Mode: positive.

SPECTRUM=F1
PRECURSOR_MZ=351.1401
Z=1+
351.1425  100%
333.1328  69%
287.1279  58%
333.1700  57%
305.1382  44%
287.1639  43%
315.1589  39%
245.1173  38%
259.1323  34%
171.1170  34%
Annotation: Reads as calcium adduct ion (CaC18H28O2Cl+). Elutes at 4.0 min.

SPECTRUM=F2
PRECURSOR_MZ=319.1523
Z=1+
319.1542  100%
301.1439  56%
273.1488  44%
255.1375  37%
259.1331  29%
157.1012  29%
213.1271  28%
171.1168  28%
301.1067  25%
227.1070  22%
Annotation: Best ion formula, uncertain: C18H23O5+. This scan alone may not settle the call. Elutes at 4.1 min.
Annotated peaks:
- 157.1012 C12H13+ loss of C6H10O5
- 171.1168 C13H15+ loss of C5H8O5
- 213.1271 C15H17O+ loss of C3H6O4
- 227.1070 C15H15O2+ loss of C3H8O3
- 255.1375 C17H19O2+ loss of CH2O2 + H2O
- 259.1331 C16H19O3+ loss of C2H4O2
- 273.1488 C17H21O3+ loss of CH2O2
- 301.1439 C18H21O4+ loss of H2O
- 319.1542 precursor

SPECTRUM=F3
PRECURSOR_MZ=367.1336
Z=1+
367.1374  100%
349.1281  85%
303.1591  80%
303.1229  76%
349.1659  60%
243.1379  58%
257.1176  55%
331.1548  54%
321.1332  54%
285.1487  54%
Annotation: Reads as calcium adduct ion (CaC18H28O3Cl+). Elutes at 3.7 min.

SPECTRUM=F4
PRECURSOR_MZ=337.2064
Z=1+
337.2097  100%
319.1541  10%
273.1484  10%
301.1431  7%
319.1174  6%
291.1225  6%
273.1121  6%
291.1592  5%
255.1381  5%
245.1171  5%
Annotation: No annotation. Elutes at 3.8 min.

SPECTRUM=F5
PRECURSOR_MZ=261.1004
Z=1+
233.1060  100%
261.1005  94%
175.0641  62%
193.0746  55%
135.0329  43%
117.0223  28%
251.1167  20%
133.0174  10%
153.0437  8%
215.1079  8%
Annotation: Neutral losses: CO to 233.1060. Elutes at 4.0 min.

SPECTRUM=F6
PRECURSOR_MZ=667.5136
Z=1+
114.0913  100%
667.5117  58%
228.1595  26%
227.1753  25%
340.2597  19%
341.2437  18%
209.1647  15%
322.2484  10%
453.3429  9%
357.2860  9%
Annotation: Best ion formula, uncertain: C35H67N6O6+. Elutes at 3.9 min.
Annotated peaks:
- 114.0913 C6H12NO+
- 209.1647 C12H21N2O+
- 227.1753 C12H23N2O2+
- 228.1595 C12H22NO3+
- 322.2484 C18H32N3O2+
- 340.2597 C18H34N3O3+
- 357.2860 C18H37N4O3+
- 453.3429 C24H45N4O4+
- 667.5117 precursor
Chance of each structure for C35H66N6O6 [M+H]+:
- CCCCC(=O)NCCCCCC(=O)NCCCCCC(=O)NCCCCCC(=O)NCCCCCC(=O)NCCCCCC(N)=O (in silico) 12%
- other 88%

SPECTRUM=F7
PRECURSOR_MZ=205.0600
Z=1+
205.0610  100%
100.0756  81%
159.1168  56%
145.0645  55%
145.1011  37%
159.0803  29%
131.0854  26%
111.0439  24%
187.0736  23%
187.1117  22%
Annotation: Composition C6H15NaO4P+; not identified further. This ion alone may not settle the call. Much of the strong signal is not assigned to this ion. Elutes at 3.9 min.

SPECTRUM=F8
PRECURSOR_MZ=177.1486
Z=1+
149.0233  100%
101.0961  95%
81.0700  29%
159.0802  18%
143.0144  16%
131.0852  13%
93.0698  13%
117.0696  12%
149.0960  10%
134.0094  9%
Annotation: C9H21O3+; most likely C9H20O3 as [M+H]+. No structure assigned. Elutes at 4.1 min.

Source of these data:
Source given for the study: environmental samples
Mass spectrometer: Q Exactive
Study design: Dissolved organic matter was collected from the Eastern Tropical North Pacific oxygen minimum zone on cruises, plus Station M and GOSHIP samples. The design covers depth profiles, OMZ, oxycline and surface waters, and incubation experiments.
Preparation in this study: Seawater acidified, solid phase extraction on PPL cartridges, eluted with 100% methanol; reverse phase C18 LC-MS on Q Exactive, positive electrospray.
Extract: solid phase extraction (PPL), methanol
Method: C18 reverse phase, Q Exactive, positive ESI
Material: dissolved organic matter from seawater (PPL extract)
Study: Lab ETNP 2017 and 2018
Repository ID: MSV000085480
